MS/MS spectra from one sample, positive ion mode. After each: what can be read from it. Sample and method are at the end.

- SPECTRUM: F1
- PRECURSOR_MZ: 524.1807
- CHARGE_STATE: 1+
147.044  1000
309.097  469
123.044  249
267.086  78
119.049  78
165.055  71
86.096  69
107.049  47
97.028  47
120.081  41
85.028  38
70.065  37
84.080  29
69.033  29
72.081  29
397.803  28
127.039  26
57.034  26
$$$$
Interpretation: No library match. Candidate ion formulas, none certain: C21H34NO12S+ (score 0.16, explains 94%). Small ions: 123.044 C7H7O2+, 86.096 C5H12N+. tR 216 s.

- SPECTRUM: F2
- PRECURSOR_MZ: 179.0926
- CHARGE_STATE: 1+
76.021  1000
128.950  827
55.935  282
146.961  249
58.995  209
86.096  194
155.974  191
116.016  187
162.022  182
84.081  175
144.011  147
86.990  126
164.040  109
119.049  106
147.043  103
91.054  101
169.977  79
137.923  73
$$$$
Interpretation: Composition C8H11N4O+; not identified further. This ion alone may not settle the call. Much of the strong signal is not assigned to this ion. tR 63 s.

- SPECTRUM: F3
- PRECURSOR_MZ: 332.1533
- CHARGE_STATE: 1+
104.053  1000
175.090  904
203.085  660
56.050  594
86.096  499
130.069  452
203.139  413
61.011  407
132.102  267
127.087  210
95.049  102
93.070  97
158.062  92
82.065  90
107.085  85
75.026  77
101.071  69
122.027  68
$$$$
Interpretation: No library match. No formula scored well. Small ions: 132.102 C6H14NO2+, 127.087 C6H11N2O+, 107.085 C8H11+, 101.071 C4H9N2O+, 95.049 C6H7O+, 93.070 C7H9+, 86.096 C5H12N+, 82.065 C5H8N+, 56.050 C3H6N+. tR 240 s.

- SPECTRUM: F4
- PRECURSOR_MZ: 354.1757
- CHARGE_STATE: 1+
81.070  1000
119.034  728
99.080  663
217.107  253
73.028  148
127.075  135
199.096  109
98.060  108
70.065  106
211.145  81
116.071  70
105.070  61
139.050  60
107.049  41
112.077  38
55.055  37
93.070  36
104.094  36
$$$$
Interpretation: Tentative composition C14H28NO9+. (p = 0.76). tR 264 s.
Assigned peaks: 70.065 = C4H8N+; 73.028 = C3H5O2+; 81.070 = C6H9+; 98.060 = C5H8NO+; 99.080 = C6H11O+; 105.070 = C8H9+; 107.049 = C7H7O+; 116.071 = C5H10NO2+; 119.034 = C4H7O4+; 127.075 = C7H11O2+; 217.107 = C10H17O5+

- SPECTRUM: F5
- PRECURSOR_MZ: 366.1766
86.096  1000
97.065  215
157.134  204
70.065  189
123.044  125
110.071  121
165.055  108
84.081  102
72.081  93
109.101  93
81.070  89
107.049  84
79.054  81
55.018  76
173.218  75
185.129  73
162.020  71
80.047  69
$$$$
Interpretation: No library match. No formula scored well. Small ions: 157.134 C8H17N2O+, 123.044 C7H7O2+, 110.071 C5H8N3+, 109.101 C8H13+, 107.049 C7H7O+, 97.065 C6H9O+, 86.096 C5H12N+, 84.081 C5H10N+, 81.070 C6H9+, 79.054 C6H7+, 72.081 C4H10N+, 70.065 C4H8N+, 55.018 C3H3O+. tR 220 s.

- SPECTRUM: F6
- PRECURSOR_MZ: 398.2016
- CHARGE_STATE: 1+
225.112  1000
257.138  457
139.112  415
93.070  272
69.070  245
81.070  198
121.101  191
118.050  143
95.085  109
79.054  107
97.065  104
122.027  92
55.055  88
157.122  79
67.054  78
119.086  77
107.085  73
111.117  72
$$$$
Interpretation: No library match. No formula scored well. Small ions: 157.122 C9H17O2+, 139.112 C9H15O+, 121.101 C9H13+, 119.086 C9H11+, 118.050 C4H8NO3+, 111.117 C8H15+, 107.085 C8H11+, 97.065 C6H9O+, 95.085 C7H11+, 93.070 C7H9+, 81.070 C6H9+, 79.054 C6H7+, 69.070 C5H9+, 67.054 C5H7+, 55.055 C4H7+. tR 286 s.

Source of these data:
Organism: Mus musculus
Instrument: Q Exactive
Project: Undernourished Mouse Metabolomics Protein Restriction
